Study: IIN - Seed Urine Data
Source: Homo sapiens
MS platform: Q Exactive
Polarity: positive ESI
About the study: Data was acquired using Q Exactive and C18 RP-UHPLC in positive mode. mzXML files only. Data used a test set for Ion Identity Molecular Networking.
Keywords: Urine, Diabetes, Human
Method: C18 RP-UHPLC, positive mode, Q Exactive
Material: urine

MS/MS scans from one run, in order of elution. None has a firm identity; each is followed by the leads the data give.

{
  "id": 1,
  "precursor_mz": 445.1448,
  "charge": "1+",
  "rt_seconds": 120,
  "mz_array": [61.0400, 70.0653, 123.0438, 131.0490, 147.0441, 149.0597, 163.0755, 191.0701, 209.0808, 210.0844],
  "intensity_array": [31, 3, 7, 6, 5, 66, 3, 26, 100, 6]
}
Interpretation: Candidate ion formulas, none certain: C18H25N2O11+ (89% of fragment height). Top candidate: [M+H]+ of C18H24N2O11. If C18H25N2O11+: main product ions: 209.0808 C11H13O4+, 191.0701 C11H11O3+, 149.0597 C9H9O2+, 147.0441 C9H7O2+, 131.0490 C9H7O+, 123.0438 C7H7O2+.

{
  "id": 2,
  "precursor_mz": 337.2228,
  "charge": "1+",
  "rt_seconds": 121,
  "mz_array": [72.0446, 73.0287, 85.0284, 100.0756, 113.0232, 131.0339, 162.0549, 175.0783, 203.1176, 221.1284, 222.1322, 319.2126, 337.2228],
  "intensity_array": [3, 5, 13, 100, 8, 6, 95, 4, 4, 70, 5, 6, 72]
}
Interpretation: Ion formula probably C17H29N4O3+. Confidence 0.83.
Peaks:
m/z 73.0287 C3H5O2+
m/z 85.0284 C4H5O2+
m/z 100.0756 C5H10NO+
m/z 113.0232 C5H5O3+
m/z 162.0549 C9H8NO2+
m/z 203.1176 C12H15N2O+
m/z 221.1284 C12H17N2O2+
m/z 319.2126 C17H27N4O2+
m/z 337.2228 precursor

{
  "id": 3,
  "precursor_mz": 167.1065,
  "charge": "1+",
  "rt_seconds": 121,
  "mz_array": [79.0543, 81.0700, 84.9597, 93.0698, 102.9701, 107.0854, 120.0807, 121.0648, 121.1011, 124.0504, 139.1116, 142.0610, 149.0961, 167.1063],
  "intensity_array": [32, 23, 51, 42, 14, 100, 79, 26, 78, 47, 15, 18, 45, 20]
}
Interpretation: Mass differences fit H2O to 149.0961, CH2O2 to 121.1011, C2H6O to 121.0648, C2H4O2 to 107.0854. Low-mass fragments fit 149.0961 C10H13O+, 139.1116 C9H15O+, 124.0504 C5H6N3O+, 121.1011 C9H13+, 121.0648 C8H9O+, 120.0807 C8H10N+, 107.0854 C8H11+, 93.0698 C7H9+, 81.0700 C6H9+, 79.0543 C6H7+.

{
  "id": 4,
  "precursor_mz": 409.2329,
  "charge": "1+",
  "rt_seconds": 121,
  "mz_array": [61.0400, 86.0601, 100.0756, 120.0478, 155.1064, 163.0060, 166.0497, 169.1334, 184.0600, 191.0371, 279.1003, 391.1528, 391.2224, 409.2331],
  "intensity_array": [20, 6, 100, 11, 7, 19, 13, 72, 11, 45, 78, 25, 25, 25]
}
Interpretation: Mass differences fit H2O to 391.2224. Low-mass fragments fit 169.1334 C9H17N2O+, 155.1064 C9H15O2+, 100.0756 C5H10NO+, 86.0601 C4H8NO+.

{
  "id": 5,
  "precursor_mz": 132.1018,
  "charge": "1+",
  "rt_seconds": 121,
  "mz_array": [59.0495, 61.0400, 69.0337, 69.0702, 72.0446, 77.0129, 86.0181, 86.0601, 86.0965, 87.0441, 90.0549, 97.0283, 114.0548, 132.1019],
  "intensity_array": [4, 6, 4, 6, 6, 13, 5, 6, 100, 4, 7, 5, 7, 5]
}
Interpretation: [M+H]+ of C6H13NO2; a weak lead is Leucine, CC(C)CC(N)C(=O)O or something close to it. Likely class: Carboxylic acids and derivatives. Confidence 0.50.
Possible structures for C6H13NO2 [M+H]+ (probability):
Leucine, CC(C)CC(N)C(=O)O: 0.50
Isoleucine, CCC(C)C(N)C(=O)O: 0.10
none of these: 0.40
Peaks:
m/z 69.0337 C4H5O+
m/z 69.0702 C5H9+
m/z 72.0446 C3H6NO+
m/z 86.0601 C4H8NO+
m/z 86.0965 C5H12N+
m/z 87.0441 C4H7O2+
m/z 90.0549 C3H8NO2+
m/z 132.1019 precursor

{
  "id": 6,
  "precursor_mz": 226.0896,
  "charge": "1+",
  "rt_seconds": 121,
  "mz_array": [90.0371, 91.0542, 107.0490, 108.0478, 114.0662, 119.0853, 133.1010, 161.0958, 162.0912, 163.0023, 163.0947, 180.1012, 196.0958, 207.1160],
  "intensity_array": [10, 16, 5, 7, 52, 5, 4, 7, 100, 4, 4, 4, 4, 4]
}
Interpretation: Ion formula probably C11H16NO2S+. Confidence 0.51.
Peaks:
m/z 90.0371 C3H8NS+
m/z 91.0542 C7H7+
m/z 107.0490 C7H7O+
m/z 108.0478 C3H10NOS+
m/z 119.0853 C9H11+
m/z 161.0958 C11H13O+
m/z 162.0912 C10H12NO+
m/z 180.1012 C10H14NO2+

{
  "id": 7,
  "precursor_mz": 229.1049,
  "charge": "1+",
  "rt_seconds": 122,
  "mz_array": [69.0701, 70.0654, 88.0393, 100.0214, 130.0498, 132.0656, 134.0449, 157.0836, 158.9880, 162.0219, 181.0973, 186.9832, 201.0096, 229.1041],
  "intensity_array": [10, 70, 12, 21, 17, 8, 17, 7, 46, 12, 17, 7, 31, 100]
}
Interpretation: Low-mass fragments fit 70.0654 C4H8N+, 69.0701 C5H9+.

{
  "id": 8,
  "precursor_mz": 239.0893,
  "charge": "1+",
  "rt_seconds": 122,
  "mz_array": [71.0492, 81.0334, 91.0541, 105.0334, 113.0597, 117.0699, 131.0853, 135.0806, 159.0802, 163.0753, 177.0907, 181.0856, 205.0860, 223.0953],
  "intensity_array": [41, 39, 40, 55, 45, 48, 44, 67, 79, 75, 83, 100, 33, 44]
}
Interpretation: Low-mass fragments fit 131.0853 C10H11+, 113.0597 C6H9O2+, 81.0334 C5H5O+, 71.0492 C4H7O+.

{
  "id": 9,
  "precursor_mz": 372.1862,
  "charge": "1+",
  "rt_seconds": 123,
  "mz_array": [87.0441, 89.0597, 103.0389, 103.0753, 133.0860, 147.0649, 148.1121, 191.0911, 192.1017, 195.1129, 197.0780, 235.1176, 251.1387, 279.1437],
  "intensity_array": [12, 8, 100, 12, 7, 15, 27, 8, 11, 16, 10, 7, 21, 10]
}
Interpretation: Probably not a sample metabolite as such: magnesium adduct ion, MgC16H30NO7+. Confidence 0.51.

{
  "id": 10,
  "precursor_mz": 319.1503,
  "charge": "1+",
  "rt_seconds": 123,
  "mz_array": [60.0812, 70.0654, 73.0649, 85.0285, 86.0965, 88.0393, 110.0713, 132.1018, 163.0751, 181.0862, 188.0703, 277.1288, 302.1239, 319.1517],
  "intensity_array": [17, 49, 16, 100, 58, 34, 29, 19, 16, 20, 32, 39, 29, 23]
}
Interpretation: Ion formula probably C13H23N2O7+. This spectrum alone may not be enough to confirm it. Confidence 0.63.
Peaks:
m/z 60.0812 C3H10N+
m/z 70.0654 C4H8N+
m/z 73.0649 C4H9O+
m/z 85.0285 C4H5O2+
m/z 86.0965 C5H12N+
m/z 88.0393 C3H6NO2+
m/z 132.1018 C6H14NO2+
m/z 163.0751 C10H11O2+
m/z 181.0862 C10H13O3+
m/z 188.0703 C11H10NO2+
m/z 277.1288 C12H21O7+
m/z 302.1239 C13H20NO7+
m/z 319.1517 precursor

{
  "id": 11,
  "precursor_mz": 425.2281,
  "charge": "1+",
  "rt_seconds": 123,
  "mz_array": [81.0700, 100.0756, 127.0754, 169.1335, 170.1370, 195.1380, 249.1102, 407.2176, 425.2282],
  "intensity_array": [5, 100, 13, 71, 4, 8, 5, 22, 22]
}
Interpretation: Candidate ion formulas, none certain: C21H33N2O7+ (89% of fragment height); C22H29N6O3+ (93% of fragment height). Top candidate: [M+H]+ of C21H32N2O7. If C21H33N2O7+: assigned ions: 407.2176 C21H31N2O6+, 195.1380 C12H19O2+, 169.1335 C9H17N2O+, 127.0754 C7H11O2+, 100.0756 C5H10NO+, 81.0700 C6H9+. Mass differences fit H2O to 407.2176.

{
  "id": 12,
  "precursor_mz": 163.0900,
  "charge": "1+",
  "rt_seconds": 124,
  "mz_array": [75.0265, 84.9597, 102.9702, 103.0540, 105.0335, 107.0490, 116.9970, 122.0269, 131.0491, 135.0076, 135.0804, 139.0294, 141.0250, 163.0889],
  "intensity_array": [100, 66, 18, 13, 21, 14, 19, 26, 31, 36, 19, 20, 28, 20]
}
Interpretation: No confident match or formula.

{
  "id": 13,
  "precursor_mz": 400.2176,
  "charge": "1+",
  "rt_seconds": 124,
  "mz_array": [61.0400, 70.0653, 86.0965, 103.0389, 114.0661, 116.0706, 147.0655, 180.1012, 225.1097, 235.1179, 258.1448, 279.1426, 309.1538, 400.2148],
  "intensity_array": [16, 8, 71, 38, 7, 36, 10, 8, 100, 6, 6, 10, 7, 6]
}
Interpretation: Probably not a sample metabolite as such: magnesium adduct ion, MgC18H34NO7+. Confidence 0.54.

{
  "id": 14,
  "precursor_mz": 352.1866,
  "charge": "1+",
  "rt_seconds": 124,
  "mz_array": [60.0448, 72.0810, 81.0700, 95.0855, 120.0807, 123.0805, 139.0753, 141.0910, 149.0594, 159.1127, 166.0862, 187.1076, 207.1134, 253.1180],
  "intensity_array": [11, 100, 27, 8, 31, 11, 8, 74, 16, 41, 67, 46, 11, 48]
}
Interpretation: Likely Val-Ser-Phe, CC(C)C(N)C(=O)NC(CO)C(=O)NC(Cc1ccccc1)C(=O)O or a close isomer (C17H25N3O5, [M+H]+). Likely class: Polypeptides. Confidence 0.71.
Possible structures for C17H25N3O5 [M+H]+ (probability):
Val-Ser-Phe, CC(C)C(N)C(=O)NC(CO)C(=O)NC(Cc1ccccc1)C(=O)O: 0.71
none of these: 0.29
Peaks:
m/z 60.0448 C2H6NO+
m/z 72.0810 C4H10N+
m/z 81.0700 C6H9+
m/z 95.0855 C7H11+
m/z 120.0807 C8H10N+
m/z 123.0805 C8H11O+
m/z 139.0753 C8H11O2+
m/z 141.0910 C8H13O2+
m/z 149.0594 C9H9O2+
m/z 159.1127 C7H15N2O2+
m/z 166.0862 C9H12NO2+
m/z 187.1076 C8H15N2O3+
m/z 207.1134 C11H15N2O2+
m/z 253.1180 C12H17N2O4+

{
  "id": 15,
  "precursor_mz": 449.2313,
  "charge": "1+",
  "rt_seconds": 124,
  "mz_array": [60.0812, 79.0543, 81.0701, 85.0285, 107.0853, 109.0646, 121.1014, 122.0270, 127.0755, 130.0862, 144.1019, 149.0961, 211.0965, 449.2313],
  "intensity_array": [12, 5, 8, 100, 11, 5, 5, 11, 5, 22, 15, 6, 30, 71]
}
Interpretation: Candidate ion formulas, none certain: C20H37N2O7S+ (100% of fragment height). If C20H37N2O7S+: peaks explained: 211.0965 C11H15O4+, 149.0961 C10H13O+, 144.1019 C7H14NO2+, 130.0862 C6H12NO2+, 127.0755 C7H11O2+, 122.0270 C3H8NO2S+, 121.1014 C9H13+, 109.0646 C7H9O+, 107.0853 C8H11+, 85.0285 C4H5O2+, 81.0701 C6H9+, 79.0543 C6H7+, 60.0812 C3H10N+.

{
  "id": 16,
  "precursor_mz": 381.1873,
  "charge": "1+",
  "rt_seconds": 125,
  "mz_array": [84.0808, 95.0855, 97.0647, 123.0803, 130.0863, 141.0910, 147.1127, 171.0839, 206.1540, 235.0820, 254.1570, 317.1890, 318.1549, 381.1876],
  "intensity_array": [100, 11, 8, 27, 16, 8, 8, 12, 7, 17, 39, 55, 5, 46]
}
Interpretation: Candidate ion formulas, none certain: C16H33N2O4S2+ (98% of fragment height). Top candidate: [M+H]+ of C16H32N2O4S2. If C16H33N2O4S2+: assigned ions: 318.1549 C15H28NO2S2+, 317.1890 C15H29N2O3S+, 254.1570 C14H24NOS+, 235.0820 C10H19O2S2+, 206.1540 C13H20NO+, 171.0839 C9H15OS+, 147.1127 C6H15N2O2+, 141.0910 C8H13O2+, 130.0863 C6H12NO2+, 123.0803 C8H11O+, 97.0647 C6H9O+, 95.0855 C7H11+, 84.0808 C5H10N+.

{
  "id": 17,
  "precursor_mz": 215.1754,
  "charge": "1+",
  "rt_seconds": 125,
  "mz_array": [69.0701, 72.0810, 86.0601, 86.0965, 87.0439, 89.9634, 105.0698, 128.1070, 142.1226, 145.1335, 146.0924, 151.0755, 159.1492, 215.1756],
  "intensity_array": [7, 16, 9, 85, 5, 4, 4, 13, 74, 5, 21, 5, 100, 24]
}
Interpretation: [M+H]+ of C11H22N2O2, probably N-[5-(propanoylamino)pentyl]propanamide, CCC(=O)NCCCCCNC(=O)CC. Likely class: Carboxylic acids and derivatives. Confidence 0.72.
Possible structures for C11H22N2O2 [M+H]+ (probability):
N-[5-(propanoylamino)pentyl]propanamide, CCC(=O)NCCCCCNC(=O)CC: 0.72
none of these: 0.28
Peaks:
m/z 69.0701 C5H9+
m/z 72.0810 C4H10N+
m/z 86.0601 C4H8NO+ (*CNC(=O)CC)
m/z 86.0965 C5H12N+
m/z 87.0439 C4H7O2+
m/z 128.1070 C7H14NO+ (*CCCCNC(=O)CC)
m/z 142.1226 C8H16NO+ (*CCCCCNC(=O)CC)
m/z 145.1335 C7H17N2O+
m/z 159.1492 C8H19N2O+ (*NCCCCCNC(=O)CC)
m/z 215.1756 precursor

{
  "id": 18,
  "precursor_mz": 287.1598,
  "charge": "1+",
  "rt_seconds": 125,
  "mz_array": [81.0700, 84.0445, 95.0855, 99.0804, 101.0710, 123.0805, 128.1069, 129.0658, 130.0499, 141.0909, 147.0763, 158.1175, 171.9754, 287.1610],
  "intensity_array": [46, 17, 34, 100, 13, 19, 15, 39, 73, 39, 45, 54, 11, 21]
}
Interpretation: C13H23N2O5+; most likely C13H22N2O5 as [M+H]+. No structure assigned. Likely class: Carboxylic acids and derivatives. Confidence 0.78.
Peaks:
m/z 81.0700 C6H9+
m/z 84.0445 C4H6NO+
m/z 95.0855 C7H11+
m/z 99.0804 C6H11O+
m/z 101.0710 C4H9N2O+
m/z 123.0805 C8H11O+
m/z 128.1069 C7H14NO+
m/z 129.0658 C5H9N2O2+
m/z 130.0499 C5H8NO3+
m/z 141.0909 C8H13O2+
m/z 147.0763 C5H11N2O3+
m/z 158.1175 C8H16NO2+
m/z 287.1610 precursor

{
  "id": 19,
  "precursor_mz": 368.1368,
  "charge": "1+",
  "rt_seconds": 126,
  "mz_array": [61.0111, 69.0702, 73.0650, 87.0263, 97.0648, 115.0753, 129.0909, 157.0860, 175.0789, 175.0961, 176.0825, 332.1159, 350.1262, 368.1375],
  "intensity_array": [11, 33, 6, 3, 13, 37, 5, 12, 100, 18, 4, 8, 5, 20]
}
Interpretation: Candidate ion formulas, none certain: C14H26NO8S+ (100% of fragment height). Top candidate: [M+H]+ of C14H25NO8S. If C14H26NO8S+: peaks explained: 350.1262 C14H24NO7S+, 332.1159 C14H22NO6S+, 175.0961 C8H15O4+, 175.0789 C8H15O2S+, 157.0860 C8H13O3+, 129.0909 C7H13O2+, 115.0753 C6H11O2+, 97.0648 C6H9O+, 73.0650 C4H9O+, 69.0702 C5H9+, 61.0111 C2H5S+.

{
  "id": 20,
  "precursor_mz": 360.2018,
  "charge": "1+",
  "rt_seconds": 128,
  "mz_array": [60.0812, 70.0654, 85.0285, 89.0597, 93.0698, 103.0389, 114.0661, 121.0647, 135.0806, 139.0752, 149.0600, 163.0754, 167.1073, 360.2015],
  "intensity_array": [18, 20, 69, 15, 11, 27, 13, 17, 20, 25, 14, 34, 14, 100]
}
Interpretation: A weak lead: CAR 10:2;O3, C17H29NO7, [M+H]+. Confidence 0.66.
Peaks:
m/z 60.0812 C3H10N+
m/z 70.0654 C4H8N+
m/z 85.0285 C4H5O2+
m/z 89.0597 C4H9O2+
m/z 93.0698 C7H9+
m/z 103.0389 C4H7O3+
m/z 121.0647 C8H9O+
m/z 135.0806 C9H11O+
m/z 139.0752 C8H11O2+
m/z 149.0600 C9H9O2+
m/z 163.0754 C10H11O2+
m/z 167.1073 C10H15O2+
m/z 360.2015 precursor

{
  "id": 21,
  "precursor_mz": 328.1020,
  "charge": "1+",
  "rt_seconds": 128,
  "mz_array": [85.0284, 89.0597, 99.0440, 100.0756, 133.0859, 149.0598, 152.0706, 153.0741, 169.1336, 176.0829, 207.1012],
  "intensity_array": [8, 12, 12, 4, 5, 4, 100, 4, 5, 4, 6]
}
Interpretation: [M+H]+ of C14H17NO8; a weak lead is Acetaminophen glucuronide, CC(=O)Nc1ccc(OC2OC(C(=O)O)C(O)C(O)C2O)cc1 or something close to it. Likely class: Organooxygen compounds. Confidence 0.70.
Possible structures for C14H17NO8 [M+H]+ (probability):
Acetaminophen glucuronide, CC(=O)Nc1ccc(OC2OC(C(=O)O)C(O)C(O)C2O)cc1: 0.70
CC(=O)Nc1ccccc1OC1OC(C(=O)O)C(O)C(O)C1O: 0.04
CC(=O)Nc1ccc(OC(=O)C2OC(O)C(O)C(O)C2O)cc1: 0.03
none of these: 0.23
Peaks:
m/z 85.0284 C4H5O2+
m/z 89.0597 C4H9O2+
m/z 99.0440 C5H7O2+
m/z 100.0756 C5H10NO+
m/z 133.0859 C6H13O3+
m/z 152.0706 C8H10NO2+
m/z 207.1012 C12H15O3+

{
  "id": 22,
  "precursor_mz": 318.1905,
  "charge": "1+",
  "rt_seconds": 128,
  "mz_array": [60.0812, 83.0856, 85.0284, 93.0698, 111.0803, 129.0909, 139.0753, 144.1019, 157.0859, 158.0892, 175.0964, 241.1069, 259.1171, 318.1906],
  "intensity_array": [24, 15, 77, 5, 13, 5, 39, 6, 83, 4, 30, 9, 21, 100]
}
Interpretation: A weak lead: CAR 8:1;O2, C15H27NO6, [M+H]+. Confidence 0.53.
Peaks:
m/z 60.0812 C3H10N+
m/z 83.0856 C6H11+
m/z 85.0284 C4H5O2+
m/z 93.0698 C7H9+
m/z 111.0803 C7H11O+
m/z 129.0909 C7H13O2+
m/z 139.0753 C8H11O2+
m/z 144.1019 C7H14NO2+
m/z 157.0859 C8H13O3+
m/z 175.0964 C8H15O4+
m/z 241.1069 C12H17O5+
m/z 259.1171 C12H19O6+
m/z 318.1906 precursor

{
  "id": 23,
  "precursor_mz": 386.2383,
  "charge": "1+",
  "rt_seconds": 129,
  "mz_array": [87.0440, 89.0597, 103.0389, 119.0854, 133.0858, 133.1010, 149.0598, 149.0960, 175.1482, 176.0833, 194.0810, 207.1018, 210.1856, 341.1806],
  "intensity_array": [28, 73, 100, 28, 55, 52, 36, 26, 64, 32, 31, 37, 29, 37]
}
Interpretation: Probably not a sample metabolite as such: magnesium adduct ion, MgC18H36NO6+. Confidence 0.56.

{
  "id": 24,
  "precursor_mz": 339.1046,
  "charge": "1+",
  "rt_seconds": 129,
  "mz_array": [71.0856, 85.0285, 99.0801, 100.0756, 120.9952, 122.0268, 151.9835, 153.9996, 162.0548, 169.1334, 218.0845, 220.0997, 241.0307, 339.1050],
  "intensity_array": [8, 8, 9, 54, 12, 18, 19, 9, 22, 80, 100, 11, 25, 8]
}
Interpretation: Ion formula probably C12H23N2O5S2+. Confidence 0.58.
Possible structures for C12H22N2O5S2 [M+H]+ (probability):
CCCCCC(=O)NC(CSSCC(N)C(=O)O)C(=O)O: 0.38
none of these: 0.62
Peaks:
m/z 71.0856 C5H11+
m/z 85.0285 C4H5O2+
m/z 99.0801 C6H11O+
m/z 100.0756 C5H10NO+
m/z 120.9952 C3H5O3S+
m/z 122.0268 C3H8NO2S+
m/z 151.9835 C3H6NO2S2+
m/z 153.9996 C3H8NO2S2+
m/z 162.0548 C9H8NO2+
m/z 169.1334 C9H17N2O+
m/z 218.0845 C9H16NO3S+
m/z 220.0997 C9H18NO3S+
m/z 241.0307 C6H13N2O4S2+
m/z 339.1050 precursor

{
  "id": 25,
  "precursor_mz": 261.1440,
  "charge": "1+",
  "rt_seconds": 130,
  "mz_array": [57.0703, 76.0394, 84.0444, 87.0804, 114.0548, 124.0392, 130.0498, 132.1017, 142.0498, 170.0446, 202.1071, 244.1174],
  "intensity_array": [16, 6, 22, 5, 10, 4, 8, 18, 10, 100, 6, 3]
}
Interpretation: Ion formula C11H21N2O5+; adduct and structure open. Much of the strong signal is not assigned to this ion.

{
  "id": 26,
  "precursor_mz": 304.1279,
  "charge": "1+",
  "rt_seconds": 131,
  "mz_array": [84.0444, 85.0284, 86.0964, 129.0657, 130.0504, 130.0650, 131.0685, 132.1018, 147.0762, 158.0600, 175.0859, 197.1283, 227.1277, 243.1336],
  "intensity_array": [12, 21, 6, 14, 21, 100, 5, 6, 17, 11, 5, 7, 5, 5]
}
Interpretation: [M+H]+ of C15H17N3O4, probably indol-3-ylacetylglutamine, NC(=O)CCC(NC(=O)Cc1c[nH]c2ccccc12)C(=O)O. Likely class: Carboxylic acids and derivatives. Confidence 0.71.
Possible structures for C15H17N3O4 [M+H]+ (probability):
indol-3-ylacetylglutamine, NC(=O)CCC(NC(=O)Cc1c[nH]c2ccccc12)C(=O)O: 0.71
none of these: 0.29
Peaks:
m/z 84.0444 C4H6NO+
m/z 85.0284 C4H5O2+
m/z 86.0964 C5H12N+
m/z 129.0657 C5H9N2O2+
m/z 130.0504 C5H8NO3+ (*C(CCC(N)=O)C(=O)O)
m/z 130.0650 C9H8N+ indolylmethyl (quinolinium)
m/z 147.0762 C5H11N2O3+ (*NC(CCC(N)=O)C(=O)O)
m/z 158.0600 C10H8NO+ (*C(=O)Cc1c[nH]c2ccccc12)
m/z 175.0859 C10H11N2O+ (*NC(=O)Cc1c[nH]c2ccccc12)

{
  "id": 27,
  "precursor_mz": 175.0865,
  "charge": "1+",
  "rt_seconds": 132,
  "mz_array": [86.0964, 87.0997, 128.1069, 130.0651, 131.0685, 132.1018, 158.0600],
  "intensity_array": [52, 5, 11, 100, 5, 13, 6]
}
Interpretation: [M+H]+ of C10H10N2O; best candidate, uncertain: indole-3-acetamide, NC(=O)Cc1c[nH]c2ccccc12. Likely class: Indoles and derivatives. Confidence 0.65.
Possible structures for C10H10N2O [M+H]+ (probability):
indole-3-acetamide, NC(=O)Cc1c[nH]c2ccccc12: 0.65
N-(1H-indol-3-ylmethyl)formamide, O=CNCc1c[nH]c2ccccc12: 0.06
none of these: 0.29
Peaks:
m/z 130.0651 C9H8N+
m/z 158.0600 C10H8NO+

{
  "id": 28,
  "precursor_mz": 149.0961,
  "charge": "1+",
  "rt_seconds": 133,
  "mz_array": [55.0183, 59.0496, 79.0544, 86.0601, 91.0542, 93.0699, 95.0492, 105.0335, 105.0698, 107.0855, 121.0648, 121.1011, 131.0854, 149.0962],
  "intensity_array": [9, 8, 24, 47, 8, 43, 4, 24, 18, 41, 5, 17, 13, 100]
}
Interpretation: Ion formula C10H13O+; adduct and structure open. Confidence 1.00.
Peaks:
m/z 55.0183 C3H3O+
m/z 59.0496 C3H7O+
m/z 79.0544 C6H7+
m/z 91.0542 C7H7+
m/z 93.0699 C7H9+
m/z 95.0492 C6H7O+
m/z 105.0335 C7H5O+
m/z 105.0698 C8H9+
m/z 107.0855 C8H11+
m/z 121.0648 C8H9O+
m/z 121.1011 C9H13+
m/z 131.0854 C10H11+
m/z 149.0962 precursor

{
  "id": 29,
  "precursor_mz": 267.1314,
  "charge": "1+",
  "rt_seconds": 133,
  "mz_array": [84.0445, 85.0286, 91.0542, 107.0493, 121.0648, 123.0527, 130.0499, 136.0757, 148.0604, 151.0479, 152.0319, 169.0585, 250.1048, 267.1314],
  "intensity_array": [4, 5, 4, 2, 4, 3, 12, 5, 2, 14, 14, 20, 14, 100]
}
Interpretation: Likely hexanoylglutamine, CCCCCC(=O)NC(CCC(N)=O)C(=O)O or a close isomer (C11H20N2O4, [M+Na]+). Likely class: Carboxylic acids and derivatives. Confidence 0.87.
Possible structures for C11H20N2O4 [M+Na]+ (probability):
hexanoylglutamine, CCCCCC(=O)NC(CCC(N)=O)C(=O)O: 0.35
isocaproylglutamine, CC(C)CCC(=O)NC(CCC(N)=O)C(=O)O: 0.07
none of these: 0.58
Peaks:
m/z 84.0445 C4H6NO+
m/z 85.0286 C4H5O2+
m/z 91.0542 C7H7+
m/z 107.0493 C7H7O+
m/z 121.0648 C8H9O+
m/z 123.0527 C4H8N2NaO+
m/z 130.0499 C5H8NO3+
m/z 136.0757 C8H10NO+
m/z 148.0604 C5H10NO4+
m/z 151.0479 C5H8N2NaO2+
m/z 152.0319 C5H7NNaO3+
m/z 169.0585 C5H10N2NaO3+
m/z 250.1048 C11H17NNaO4+
m/z 267.1314 precursor
